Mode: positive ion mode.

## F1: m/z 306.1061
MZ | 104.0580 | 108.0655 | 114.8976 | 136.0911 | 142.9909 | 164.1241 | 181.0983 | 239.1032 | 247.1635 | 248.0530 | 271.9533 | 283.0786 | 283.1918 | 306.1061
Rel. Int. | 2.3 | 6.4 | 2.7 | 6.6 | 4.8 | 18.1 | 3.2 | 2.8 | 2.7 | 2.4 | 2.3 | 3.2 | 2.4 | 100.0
The ion is C11H21N3O3PS+. A better scan would help confirm this. Observed at 5.5 min.

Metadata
Species: Homo sapiens
Acquired on: impact
Study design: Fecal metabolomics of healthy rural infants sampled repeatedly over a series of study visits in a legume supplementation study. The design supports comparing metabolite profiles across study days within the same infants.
Sample: method: C18 reverse phase, ESI positive, Maxis Impact HD; clinical group: healthy; extract: ethanol-water (9:1); time: day 12; material: feces
Study: Malawi Legume Study
Repository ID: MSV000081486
